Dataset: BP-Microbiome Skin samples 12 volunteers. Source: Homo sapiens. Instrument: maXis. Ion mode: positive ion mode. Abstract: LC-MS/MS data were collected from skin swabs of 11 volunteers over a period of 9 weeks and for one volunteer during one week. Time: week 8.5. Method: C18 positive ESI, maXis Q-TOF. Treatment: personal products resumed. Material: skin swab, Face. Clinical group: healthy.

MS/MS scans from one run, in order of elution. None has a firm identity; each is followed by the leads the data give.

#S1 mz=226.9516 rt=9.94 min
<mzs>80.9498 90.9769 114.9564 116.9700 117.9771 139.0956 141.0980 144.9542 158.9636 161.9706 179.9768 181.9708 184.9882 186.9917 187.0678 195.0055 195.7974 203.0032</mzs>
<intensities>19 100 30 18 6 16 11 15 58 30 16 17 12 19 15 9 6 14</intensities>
Likely salt cluster ion: C3HO4F3Na3+. A better scan would help confirm this.

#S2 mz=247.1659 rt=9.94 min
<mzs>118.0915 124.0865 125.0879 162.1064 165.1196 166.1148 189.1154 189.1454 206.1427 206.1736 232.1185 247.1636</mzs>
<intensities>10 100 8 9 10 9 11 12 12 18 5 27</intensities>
Ion formula probably C12H19N6+. A better scan would help confirm this.
Peak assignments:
  124.0865 C6H10N3+
  247.1636 C12H19N6+ precursor

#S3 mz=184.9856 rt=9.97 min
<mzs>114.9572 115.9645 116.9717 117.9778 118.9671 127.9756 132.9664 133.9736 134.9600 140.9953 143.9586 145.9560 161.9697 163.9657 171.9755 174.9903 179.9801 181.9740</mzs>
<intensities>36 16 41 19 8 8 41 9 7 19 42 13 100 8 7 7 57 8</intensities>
Reads as inorganic or metal-containing ion. A better scan would help confirm this.

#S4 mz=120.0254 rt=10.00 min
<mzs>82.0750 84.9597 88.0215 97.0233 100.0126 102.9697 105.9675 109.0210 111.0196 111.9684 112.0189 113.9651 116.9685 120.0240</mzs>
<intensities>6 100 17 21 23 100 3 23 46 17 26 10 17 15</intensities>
Reads as inorganic or metal-containing ion.

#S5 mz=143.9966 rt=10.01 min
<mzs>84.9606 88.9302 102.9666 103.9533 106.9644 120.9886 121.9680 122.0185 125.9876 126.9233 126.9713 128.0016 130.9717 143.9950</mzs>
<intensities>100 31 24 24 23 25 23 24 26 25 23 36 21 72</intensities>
Reads as inorganic or metal-containing ion. A better scan would help confirm this.
